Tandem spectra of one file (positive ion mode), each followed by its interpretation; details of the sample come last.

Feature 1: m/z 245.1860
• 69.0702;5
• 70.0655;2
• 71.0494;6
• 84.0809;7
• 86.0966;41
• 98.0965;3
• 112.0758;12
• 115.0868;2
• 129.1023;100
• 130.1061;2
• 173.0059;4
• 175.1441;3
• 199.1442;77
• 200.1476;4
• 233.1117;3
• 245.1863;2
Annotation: Neutral losses: C2H6O to 199.1442. Likely formula C12H24N2O3 ([M+H]+, ion C12H25N2O3+). (p = 0.84). RT = 3.4 min

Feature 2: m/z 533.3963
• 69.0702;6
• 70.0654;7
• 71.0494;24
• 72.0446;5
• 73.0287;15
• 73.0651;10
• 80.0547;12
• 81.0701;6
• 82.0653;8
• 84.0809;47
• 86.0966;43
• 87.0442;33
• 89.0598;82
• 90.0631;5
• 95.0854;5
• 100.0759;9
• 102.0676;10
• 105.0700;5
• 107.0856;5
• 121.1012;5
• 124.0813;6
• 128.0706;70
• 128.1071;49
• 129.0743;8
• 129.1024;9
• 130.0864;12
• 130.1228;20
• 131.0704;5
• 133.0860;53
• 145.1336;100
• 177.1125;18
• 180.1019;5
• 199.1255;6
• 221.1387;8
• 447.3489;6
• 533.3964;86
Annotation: Small ions: 145.1336 C7H17N2O+, 128.0706 C6H10NO2+, 89.0598 C4H9O2+. Possible markers: 89.0598 (polyethylene glycol unit). RT = 3.8 min

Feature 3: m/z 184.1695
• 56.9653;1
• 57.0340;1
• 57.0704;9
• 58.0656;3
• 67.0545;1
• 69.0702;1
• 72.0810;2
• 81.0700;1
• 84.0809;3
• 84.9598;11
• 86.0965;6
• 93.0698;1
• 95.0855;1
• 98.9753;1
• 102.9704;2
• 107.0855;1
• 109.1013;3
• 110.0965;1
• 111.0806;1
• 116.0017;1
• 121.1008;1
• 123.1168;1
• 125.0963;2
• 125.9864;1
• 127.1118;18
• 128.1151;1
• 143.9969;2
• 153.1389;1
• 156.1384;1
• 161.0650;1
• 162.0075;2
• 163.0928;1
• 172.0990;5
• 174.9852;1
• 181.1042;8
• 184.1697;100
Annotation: Neutral losses: C3H9N to 125.0963. Likely formula C11H21NO ([M+H]+, ion C11H22NO+). (p = 0.75). RT = 3.4 min

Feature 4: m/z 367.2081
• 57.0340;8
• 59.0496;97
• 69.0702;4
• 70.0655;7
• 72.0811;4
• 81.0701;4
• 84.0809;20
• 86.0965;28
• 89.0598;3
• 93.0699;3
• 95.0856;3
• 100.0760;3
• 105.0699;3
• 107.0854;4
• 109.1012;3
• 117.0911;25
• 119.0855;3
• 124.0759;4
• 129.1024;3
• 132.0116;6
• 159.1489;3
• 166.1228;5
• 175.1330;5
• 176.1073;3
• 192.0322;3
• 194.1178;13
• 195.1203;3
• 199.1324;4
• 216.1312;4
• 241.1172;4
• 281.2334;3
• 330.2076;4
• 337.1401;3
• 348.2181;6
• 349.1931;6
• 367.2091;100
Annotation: Small ions: 117.0911 C6H13O2+, 86.0965 C5H12N+, 59.0496 C3H7O+. Possible markers: 86.0965 (leucine or isoleucine immonium). RT = 3.8 min

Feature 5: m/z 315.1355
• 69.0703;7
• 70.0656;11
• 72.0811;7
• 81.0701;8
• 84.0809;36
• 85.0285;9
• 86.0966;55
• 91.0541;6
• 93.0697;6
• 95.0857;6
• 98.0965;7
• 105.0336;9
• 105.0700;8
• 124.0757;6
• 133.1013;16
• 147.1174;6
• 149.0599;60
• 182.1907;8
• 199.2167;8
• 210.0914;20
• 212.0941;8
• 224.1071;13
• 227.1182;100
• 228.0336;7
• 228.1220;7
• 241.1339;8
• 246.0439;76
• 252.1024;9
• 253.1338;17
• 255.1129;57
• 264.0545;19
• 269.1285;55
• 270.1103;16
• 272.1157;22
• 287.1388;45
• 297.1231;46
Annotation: Tentative composition C17H19N2O4+. This scan alone may not settle the call. (p = 0.81). RT = 3.7 min.
Ranked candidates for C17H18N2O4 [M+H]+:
- C=CC1=C(C)C(=Cc2[nH]c(C=O)c(CCC(=O)O)c2C)NC1=O 0.05
- C=CC1=C(C)C(=O)NC1=Cc1[nH]c(C=O)c(CCC(=O)O)c1C 0.05
- other 0.90

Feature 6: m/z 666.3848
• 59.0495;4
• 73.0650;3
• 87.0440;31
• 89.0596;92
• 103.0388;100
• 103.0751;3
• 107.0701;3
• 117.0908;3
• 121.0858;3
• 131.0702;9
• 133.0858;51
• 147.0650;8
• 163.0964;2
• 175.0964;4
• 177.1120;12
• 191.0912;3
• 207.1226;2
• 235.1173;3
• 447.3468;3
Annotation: Small ions: 103.0388 C4H7O3+, 89.0596 C4H9O2+, 87.0440 C4H7O2+. Possible markers: 89.0596 (polyethylene glycol unit). Tentative formulas, best first: C35H56NO11+ 0.57. Top candidate: [M+NH4]+ of C35H52O11. RT = 3.1 min

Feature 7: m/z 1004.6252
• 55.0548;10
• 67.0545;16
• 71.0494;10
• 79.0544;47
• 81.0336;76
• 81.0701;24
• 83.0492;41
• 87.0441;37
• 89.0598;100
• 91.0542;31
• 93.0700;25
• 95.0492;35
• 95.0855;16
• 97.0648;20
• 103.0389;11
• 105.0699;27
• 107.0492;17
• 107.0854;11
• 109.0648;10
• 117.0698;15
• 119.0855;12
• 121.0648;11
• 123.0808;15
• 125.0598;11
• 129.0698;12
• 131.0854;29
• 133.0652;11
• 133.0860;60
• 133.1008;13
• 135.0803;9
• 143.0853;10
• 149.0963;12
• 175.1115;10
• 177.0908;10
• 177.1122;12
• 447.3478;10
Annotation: Tentatively OCCOCCOCCOCCOCCOCCOCCOCCOCCOCCOCCOCCOCCOCCOCCOCCOCCOCCOCCOCCOCCOCCO (C44H90O23, [M+NH4]+). This scan alone may not settle the call. (p = 0.51). RT = 3.6 min.
Ranked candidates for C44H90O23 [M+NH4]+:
- OCCOCCOCCOCCOCCOCCOCCOCCOCCOCCOCCOCCOCCOCCOCCOCCOCCOCCOCCOCCOCCOCCO 0.51
- other 0.49

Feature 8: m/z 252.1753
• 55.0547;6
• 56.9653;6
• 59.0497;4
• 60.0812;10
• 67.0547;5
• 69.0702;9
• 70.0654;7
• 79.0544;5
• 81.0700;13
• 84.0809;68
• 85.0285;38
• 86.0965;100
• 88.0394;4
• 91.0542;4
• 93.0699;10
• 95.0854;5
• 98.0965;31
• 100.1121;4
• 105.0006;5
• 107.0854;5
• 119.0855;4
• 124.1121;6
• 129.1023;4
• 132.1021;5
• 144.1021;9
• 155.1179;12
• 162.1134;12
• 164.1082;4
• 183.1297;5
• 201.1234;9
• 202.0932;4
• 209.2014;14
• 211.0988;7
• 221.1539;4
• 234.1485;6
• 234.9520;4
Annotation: Main product ions: 98.0965 C6H12N+, 93.0699 C7H9+, 86.0965 C5H12N+, 84.0809 C5H10N+, 81.0700 C6H9+, 60.0812 C3H10N+. Tentatively Bifemelane, CNCCCCOc1ccccc1Cc1ccccc1 (C18H23NO, [M+H-H2O]+). (p = 0.58). RT = 3.2 min.
Ranked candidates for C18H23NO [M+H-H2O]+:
- Bifemelane, CNCCCCOc1ccccc1Cc1ccccc1 0.58
- other 0.42

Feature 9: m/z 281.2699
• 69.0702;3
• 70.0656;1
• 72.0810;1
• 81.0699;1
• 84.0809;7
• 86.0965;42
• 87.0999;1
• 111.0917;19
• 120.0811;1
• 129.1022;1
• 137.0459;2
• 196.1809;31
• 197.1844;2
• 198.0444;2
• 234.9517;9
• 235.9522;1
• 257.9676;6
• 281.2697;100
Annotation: Small ions: 111.0917 C6H11N2+, 86.0965 C5H12N+, 84.0809 C5H10N+. Possible markers: 86.0965 (leucine or isoleucine immonium), 84.0809 (lysine or pipecolate immonium). Tentative formulas, best first: C16H33N4+ 0.18. RT = 3.3 min

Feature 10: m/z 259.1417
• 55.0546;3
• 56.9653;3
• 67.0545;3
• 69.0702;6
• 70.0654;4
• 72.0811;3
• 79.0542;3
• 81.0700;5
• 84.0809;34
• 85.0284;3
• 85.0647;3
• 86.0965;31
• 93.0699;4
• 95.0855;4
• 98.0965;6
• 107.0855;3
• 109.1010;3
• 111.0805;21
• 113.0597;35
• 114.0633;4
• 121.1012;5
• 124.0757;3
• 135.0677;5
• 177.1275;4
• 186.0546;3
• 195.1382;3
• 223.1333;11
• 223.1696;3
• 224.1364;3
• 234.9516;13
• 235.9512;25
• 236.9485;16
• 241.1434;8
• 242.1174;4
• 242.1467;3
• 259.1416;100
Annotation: Tentative composition C13H20N2NaO2+. Another ion of the same compound would help confirm this. (p = 0.75). RT = 3.6 min

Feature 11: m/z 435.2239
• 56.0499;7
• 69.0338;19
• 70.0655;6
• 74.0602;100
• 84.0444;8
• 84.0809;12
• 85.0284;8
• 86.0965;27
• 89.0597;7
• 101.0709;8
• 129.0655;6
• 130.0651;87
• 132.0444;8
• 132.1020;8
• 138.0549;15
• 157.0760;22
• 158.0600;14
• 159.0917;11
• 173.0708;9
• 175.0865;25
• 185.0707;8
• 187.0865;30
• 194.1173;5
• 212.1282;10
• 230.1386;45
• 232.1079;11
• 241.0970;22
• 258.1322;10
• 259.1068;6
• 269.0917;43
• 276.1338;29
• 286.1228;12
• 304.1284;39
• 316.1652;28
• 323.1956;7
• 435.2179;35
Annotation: Small ions: 130.0651 C9H8N+, 86.0965 C5H12N+, 74.0602 C3H8NO+. Possible markers: 130.0651 (indole methylene), 86.0965 (leucine or isoleucine immonium). Tentative formulas, best first: C21H31N4O6+ 0.20. RT = 3.1 min

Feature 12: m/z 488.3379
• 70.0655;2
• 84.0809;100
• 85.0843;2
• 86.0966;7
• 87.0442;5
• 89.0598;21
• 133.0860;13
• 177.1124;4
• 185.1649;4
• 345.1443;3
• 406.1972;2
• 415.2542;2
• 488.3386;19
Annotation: Tentative composition C29H46NO5+. This scan alone may not settle the call. (p = 0.69). RT = 3.7 min

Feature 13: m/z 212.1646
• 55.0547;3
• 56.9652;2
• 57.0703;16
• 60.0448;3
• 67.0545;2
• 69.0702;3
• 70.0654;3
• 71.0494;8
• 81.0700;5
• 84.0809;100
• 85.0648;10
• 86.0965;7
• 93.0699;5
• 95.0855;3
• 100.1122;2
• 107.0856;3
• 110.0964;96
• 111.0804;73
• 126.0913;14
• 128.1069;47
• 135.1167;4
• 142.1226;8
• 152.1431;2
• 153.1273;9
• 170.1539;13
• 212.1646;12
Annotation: Neutral losses: C2H2O to 170.1539. Likely formula C12H21NO2 ([M+H]+, ion C12H22NO2+). (p = 0.84). RT = 3.6 min

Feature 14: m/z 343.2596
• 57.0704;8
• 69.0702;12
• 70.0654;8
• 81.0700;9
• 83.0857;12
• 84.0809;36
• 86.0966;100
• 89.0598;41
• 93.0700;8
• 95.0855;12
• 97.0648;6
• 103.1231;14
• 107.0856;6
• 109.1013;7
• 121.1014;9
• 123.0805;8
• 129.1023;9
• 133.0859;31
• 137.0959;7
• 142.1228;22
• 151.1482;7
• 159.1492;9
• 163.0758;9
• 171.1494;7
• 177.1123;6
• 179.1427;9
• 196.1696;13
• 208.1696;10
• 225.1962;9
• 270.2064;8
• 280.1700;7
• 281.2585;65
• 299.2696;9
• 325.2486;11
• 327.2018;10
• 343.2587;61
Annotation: Neutral losses: H2O to 325.2486. Tentative composition C18H35N2O4+. (p = 0.75). RT = 3.8 min

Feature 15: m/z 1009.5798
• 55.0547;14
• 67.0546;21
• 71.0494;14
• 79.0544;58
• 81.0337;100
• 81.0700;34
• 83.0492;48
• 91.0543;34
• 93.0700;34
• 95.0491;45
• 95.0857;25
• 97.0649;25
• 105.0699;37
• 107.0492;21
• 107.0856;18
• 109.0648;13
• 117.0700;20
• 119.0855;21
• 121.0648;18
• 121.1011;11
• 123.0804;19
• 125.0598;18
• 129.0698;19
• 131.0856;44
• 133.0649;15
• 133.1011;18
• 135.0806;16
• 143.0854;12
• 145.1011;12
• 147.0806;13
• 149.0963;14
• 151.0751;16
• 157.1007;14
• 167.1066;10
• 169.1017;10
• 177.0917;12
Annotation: Tentative composition C44H90NaO23+. Another ion of the same compound would help confirm this. (p = 0.57). RT = 3.6 min

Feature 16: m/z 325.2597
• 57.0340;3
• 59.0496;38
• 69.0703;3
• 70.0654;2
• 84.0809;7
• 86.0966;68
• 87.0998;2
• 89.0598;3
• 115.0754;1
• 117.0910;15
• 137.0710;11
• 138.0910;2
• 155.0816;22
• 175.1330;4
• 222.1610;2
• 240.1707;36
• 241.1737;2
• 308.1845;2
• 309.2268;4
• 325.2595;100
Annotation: Fragments: 240.1707 C12H22N3O2+, 86.0966 C5H12N+, 59.0496 C3H7O+. Tentative composition C17H33N4O2+. (p = 0.51). RT = 3.4 min

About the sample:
Source: Homo sapiens
Instrument: Q Exactive
Study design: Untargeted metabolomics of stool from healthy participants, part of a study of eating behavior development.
Method: C18 RP-UHPLC, Q Exactive, positive mode
Clinical group: healthy
Extract: ethanol-water (9:1)
Material: stool
Study: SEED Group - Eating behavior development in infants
